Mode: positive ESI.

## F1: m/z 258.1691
258.169|100(C13H24NO4+ precursor) 227.086|4 215.998|3 215.109|3 199.094|16(C10H15O4+ (C3H9N lost)) 198.009|5 196.022|4 188.103|3 174.986|4 173.985|7 171.904|3 167.028|4 144.099|4 144.066|4(C6H10NO3+) 120.045|4 105.062|3 104.105|3(C5H14NO+) 85.028|33(C4H5O2+)
Interpretation: Tentative composition C13H24NO4+. RT 224 s.

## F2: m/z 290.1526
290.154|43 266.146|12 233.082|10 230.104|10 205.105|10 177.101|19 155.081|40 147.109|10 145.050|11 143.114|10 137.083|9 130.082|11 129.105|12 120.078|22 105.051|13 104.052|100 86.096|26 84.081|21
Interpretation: Tentative formulas, best first: C12H24N3O3S+, score 0.22. Small ions: 86.096 C5H12N+, 84.081 C5H10N+. Often a marker: 86.096 (leucine or isoleucine immonium), 84.081 (lysine or pipecolate immonium); isomers are possible. RT 225 s.

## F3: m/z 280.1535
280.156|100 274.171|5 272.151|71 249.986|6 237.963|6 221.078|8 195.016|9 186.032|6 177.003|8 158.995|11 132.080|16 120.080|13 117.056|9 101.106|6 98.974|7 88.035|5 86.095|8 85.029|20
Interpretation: Neutral losses: C3H9N to 221.078. Small ions: 132.080 C9H10N+, 120.080 C8H10N+, 101.106 C5H13N2+, 86.095 C5H12N+, 85.029 C4H5O2+. Often a marker: 120.080 (phenylalanine immonium); isomers are possible. RT 225 s.

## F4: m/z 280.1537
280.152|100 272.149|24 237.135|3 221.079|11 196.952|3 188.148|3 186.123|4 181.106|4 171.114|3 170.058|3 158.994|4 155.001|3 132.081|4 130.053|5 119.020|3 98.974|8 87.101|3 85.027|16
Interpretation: Tentative composition C15H22NO4+. RT 227 s.

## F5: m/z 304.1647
304.166|100(C16H22N3O3+ precursor) 302.195|52 288.151|9 288.123|9 284.840|7 266.159|7 207.041|8 205.095|63(C11H13N2O2+ (C5H9NO lost)) 188.070|58(C11H10NO2+) 170.053|6 162.084|6 159.091|26(C10H11N2+) 146.058|24(C9H8NO+) 132.080|11(C9H10N+) 118.063|8(C8H8N+) 106.046|9 99.078|12 86.099|6
Interpretation: Likely Val-trp, CC(C)C(N)C(=O)NC(Cc1c[nH]c2ccccc12)C(=O)O or a close isomer (C16H21N3O3, [M+H]+). Likely class: Carboxylic acids and derivatives. RT 228 s.
Structure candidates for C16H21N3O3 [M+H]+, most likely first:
Val-trp, CC(C)C(N)C(=O)NC(Cc1c[nH]c2ccccc12)C(=O)O 32%
2-(2-aminopentanoylamino)-3-(1H-indol-3-yl)propanoic acid, CCCC(N)C(=O)NC(Cc1c[nH]c2ccccc12)C(=O)O 24%
other 44%

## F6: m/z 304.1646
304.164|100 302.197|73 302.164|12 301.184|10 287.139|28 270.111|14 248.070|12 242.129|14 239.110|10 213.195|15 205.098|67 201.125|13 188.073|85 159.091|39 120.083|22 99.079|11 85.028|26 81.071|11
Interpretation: Tentative composition C16H22N3O3+. RT 229 s.

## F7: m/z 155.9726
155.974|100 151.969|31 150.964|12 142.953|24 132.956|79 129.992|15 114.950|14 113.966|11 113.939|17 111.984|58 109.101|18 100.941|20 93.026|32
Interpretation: Reads as inorganic or metal-containing ion. RT 229 s.

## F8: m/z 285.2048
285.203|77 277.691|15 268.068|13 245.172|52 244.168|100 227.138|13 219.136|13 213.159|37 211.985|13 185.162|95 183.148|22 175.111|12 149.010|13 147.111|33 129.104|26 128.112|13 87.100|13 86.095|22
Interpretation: Small ions: 86.095 C5H12N+. Often a marker: 86.095 (leucine or isoleucine immonium); isomers are possible. RT 230 s.

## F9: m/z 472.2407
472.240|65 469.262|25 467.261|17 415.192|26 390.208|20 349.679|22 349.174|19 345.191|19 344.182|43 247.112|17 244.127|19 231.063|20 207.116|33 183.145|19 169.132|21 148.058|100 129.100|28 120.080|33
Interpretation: Small ions: 120.080 C8H10N+. Often a marker: 120.080 (phenylalanine immonium); isomers are possible. RT 230 s.

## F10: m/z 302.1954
302.195|100(C15H28NO5+ precursor) 259.085|3 243.123|5(C12H19O5+ (C3H9N lost)) 243.085|4 228.175|3 217.063|3 215.021|3 176.111|3 170.054|4 148.058|6(C5H10NO4+) 140.072|3 125.096|3(C8H13O+) 99.080|17(C6H11O+) 86.094|4 85.064|11(C5H9O+) 85.027|7(C4H5O2+) 84.081|4(C5H10N+) 81.069|7(C6H9+)
Interpretation: Likely formula C15H27NO5 ([M+H]+, ion C15H28NO5+). RT 233 s.

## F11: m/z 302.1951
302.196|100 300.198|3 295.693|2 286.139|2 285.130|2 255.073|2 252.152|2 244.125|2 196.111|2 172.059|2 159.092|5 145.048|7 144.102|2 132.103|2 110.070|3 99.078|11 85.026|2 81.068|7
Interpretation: Tentative composition C15H28NO5+. A better scan would help confirm this. RT 234 s.

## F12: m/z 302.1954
302.195|100(C15H28NO5+ precursor) 300.160|1 285.125|2 279.036|1 244.128|1 243.121|2(C12H19O5+ (C3H9N lost)) 186.108|1 159.094|1 145.044|1 144.100|1(C7H14NO2+) 143.000|1 132.078|1(C9H10N+) 100.082|1 99.080|11(C6H11O+) 85.065|1(C5H9O+) 85.028|1(C4H5O2+) 82.070|1 81.069|5(C6H9+)
Interpretation: Tentative composition C15H28NO5+. RT 236 s.

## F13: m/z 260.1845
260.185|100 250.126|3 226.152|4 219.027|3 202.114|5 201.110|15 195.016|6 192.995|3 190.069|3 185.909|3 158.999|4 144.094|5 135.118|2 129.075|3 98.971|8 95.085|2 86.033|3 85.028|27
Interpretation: Tentative composition C13H26NO4+. RT 239 s.

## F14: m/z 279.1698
279.171|72(C15H23N2O3+ precursor) 272.102|4 258.977|3 258.839|3 258.293|3 258.110|3 250.162|3 236.022|4 235.953|4 221.044|4 201.020|3 184.046|4 168.991|3 166.087|11 120.078|20 95.077|3 87.101|9 86.095|100(C5H12N+)
Interpretation: [M+H]+ of C15H22N2O3; a weak lead is H-Ile-Phe, CCC(C)C(N)C(=O)NC(Cc1ccccc1)C(=O)O or something close to it. Likely class: Carboxylic acids and derivatives. RT 240 s.
Structure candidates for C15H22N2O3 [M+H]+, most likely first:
H-Ile-Phe, CCC(C)C(N)C(=O)NC(Cc1ccccc1)C(=O)O 33%
H-Leu-Phe-OH, CC(C)CC(N)C(=O)NC(Cc1ccccc1)C(=O)O 22%
other 45%

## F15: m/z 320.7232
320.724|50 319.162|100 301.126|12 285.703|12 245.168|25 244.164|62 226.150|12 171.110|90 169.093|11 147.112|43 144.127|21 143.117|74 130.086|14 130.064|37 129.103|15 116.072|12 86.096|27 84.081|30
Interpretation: Small ions: 86.096 C5H12N+, 84.081 C5H10N+. Often a marker: 86.096 (leucine or isoleucine immonium), 84.081 (lysine or pipecolate immonium); isomers are possible. RT 240 s.

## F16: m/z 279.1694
279.169|42(C15H23N2O3+ precursor) 260.145|5 238.060|6 228.040|5 225.093|6 207.029|5 195.013|5 182.036|5 172.951|4 166.081|6 158.998|7 153.015|6 139.109|6 122.025|7 120.080|9(C8H10N+) 119.056|4 110.072|5 86.095|100(C5H12N+)
Interpretation: Likely formula C15H22N2O3 ([M+H]+, ion C15H23N2O3+). Likely class: Carboxylic acids and derivatives. RT 241 s.
Structure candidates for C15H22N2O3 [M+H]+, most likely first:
H-Leu-Phe-OH, CC(C)CC(N)C(=O)NC(Cc1ccccc1)C(=O)O 30%
H-Ile-Phe, CCC(C)C(N)C(=O)NC(Cc1ccccc1)C(=O)O 4%
other 66%

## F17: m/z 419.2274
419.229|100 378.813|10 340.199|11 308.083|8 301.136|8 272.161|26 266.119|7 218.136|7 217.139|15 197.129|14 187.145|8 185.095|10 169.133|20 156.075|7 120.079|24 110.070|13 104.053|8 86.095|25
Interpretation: Small ions: 86.095 C5H12N+. Often a marker: 86.095 (leucine or isoleucine immonium); isomers are possible. RT 241 s.

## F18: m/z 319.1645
319.165|100(C17H23N2O4+ precursor) 308.360|1 279.078|1 261.095|1 260.091|5(C14H14NO4+ (C3H9N lost)) 225.112|1 176.070|10(C10H10NO2+) 148.061|1 147.113|1 144.101|2(C7H14NO2+) 143.116|1 132.077|1 131.068|3 130.064|29(C9H8N+) 120.083|1 86.095|2(C5H12N+) 85.028|11(C4H5O2+)
Interpretation: Tentatively C[N+](C)(C)CC(CC(=O)[O-])OC(=O)Cc1c[nH]c2ccccc12 (C17H22N2O4, [M+H]+). Likely class: Indoles and derivatives. RT 242 s.
Structure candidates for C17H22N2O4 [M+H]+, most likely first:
C[N+](C)(C)CC(CC(=O)[O-])OC(=O)Cc1c[nH]c2ccccc12 62%
other 38%

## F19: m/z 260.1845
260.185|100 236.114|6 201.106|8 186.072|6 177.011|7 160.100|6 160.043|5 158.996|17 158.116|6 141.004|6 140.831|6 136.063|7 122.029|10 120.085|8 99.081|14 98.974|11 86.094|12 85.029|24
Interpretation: Tentative composition C13H26NO4+. RT 242 s.

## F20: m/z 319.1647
319.164|100(C17H23N2O4+ precursor) 317.134|1 299.200|1 261.083|1 260.091|4(C14H14NO4+ (C3H9N lost)) 254.812|1 232.093|1 232.063|1 230.101|1 177.076|1 176.070|5(C10H10NO2+) 171.110|1 144.102|2(C7H14NO2+) 135.965|1 131.067|2 130.064|29(C9H8N+) 86.094|1(C5H12N+) 85.028|10(C4H5O2+)
Interpretation: Tentatively C[N+](C)(C)CC(CC(=O)[O-])OC(=O)Cc1c[nH]c2ccccc12 (C17H22N2O4, [M+H]+). Likely class: Indoles and derivatives. RT 243 s.
Structure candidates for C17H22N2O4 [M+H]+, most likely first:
C[N+](C)(C)CC(CC(=O)[O-])OC(=O)Cc1c[nH]c2ccccc12 62%
other 38%

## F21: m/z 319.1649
319.163|100(C17H23N2O4+ precursor) 317.156|3 311.098|3 274.114|2 261.095|4 260.087|5 254.992|2 248.096|2 183.158|2 176.069|4(C10H10NO2+) 157.133|3(C8H17N2O+) 155.060|2(C10H7N2+) 144.101|3(C7H14NO2+) 130.084|3 130.063|30(C9H8N+) 120.079|4(C8H10N+) 86.096|3(C5H12N+) 85.028|5(C4H5O2+)
Interpretation: Tentatively C[N+](C)(C)CC(CC(=O)[O-])OC(=O)Cc1c[nH]c2ccccc12 (C17H22N2O4, [M+H]+). A better scan would help confirm this. RT 244 s.
Structure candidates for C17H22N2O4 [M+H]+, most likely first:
C[N+](C)(C)CC(CC(=O)[O-])OC(=O)Cc1c[nH]c2ccccc12 58%
other 42%

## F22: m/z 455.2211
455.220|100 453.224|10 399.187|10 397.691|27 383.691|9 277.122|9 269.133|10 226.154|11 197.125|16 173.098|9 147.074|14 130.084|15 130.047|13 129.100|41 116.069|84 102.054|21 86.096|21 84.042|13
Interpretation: Small ions: 147.074 C5H11N2O3+, 116.069 C5H10NO2+, 102.054 C4H8NO2+, 86.096 C5H12N+. Often a marker: 86.096 (leucine or isoleucine immonium); isomers are possible. RT 247 s.

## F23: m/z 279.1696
279.170|85(C15H23N2O3+ precursor) 233.167|4 166.087|9 132.101|5(C6H14NO2+) 121.083|7 120.079|100(C8H10N+) 86.096|32(C5H12N+)
Interpretation: [M+H]+ of C15H22N2O3; a weak lead is H-Phe-Leu-OH, CC(C)CC(NC(=O)C(N)Cc1ccccc1)C(=O)O or something close to it. Likely class: Carboxylic acids and derivatives. RT 247 s.

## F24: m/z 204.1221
204.122|56(C9H18NO4+ precursor) 193.063|3 187.128|3 186.113|18(C9H16NO3+ (H2O lost)) 183.024|3 164.110|3 163.969|3 162.956|3 158.117|100(C8H16NO2+ (CH2O2 lost)) 142.053|2 133.103|3 132.098|15 123.087|3 114.962|2 86.096|59(C5H12N+)
Interpretation: Ion formula C9H18NO4+; adduct and structure open. Likely class: Carboxylic acids and derivatives. A better scan would help confirm this. RT 247 s.

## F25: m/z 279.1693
279.171|100(C15H23N2O3+ precursor) 233.169|5 174.052|2 166.086|21(C9H12NO2+) 146.061|3(C9H8NO+) 122.024|2 121.084|9 120.079|63(C8H10N+) 87.099|5 86.096|81(C5H12N+)
Interpretation: [M+H]+ of C15H22N2O3; a weak lead is H-Leu-Phe-OH, CC(C)CC(N)C(=O)NC(Cc1ccccc1)C(=O)O or something close to it. Likely class: Carboxylic acids and derivatives. RT 248 s.
Structure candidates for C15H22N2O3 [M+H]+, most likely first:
H-Leu-Phe-OH, CC(C)CC(N)C(=O)NC(Cc1ccccc1)C(=O)O 52%
H-Ile-Phe, CCC(C)C(N)C(=O)NC(Cc1ccccc1)C(=O)O 6%
other 42%

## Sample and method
Sample origin: Mus musculus
Acquired on: Bruker impact HD (Q-TOF)
Study design: Maternal and fetal metabolites of pregnant mice at embryonic day 16.5 were profiled by LC-MS.
Sample: time: embryonic day 16.5
Project: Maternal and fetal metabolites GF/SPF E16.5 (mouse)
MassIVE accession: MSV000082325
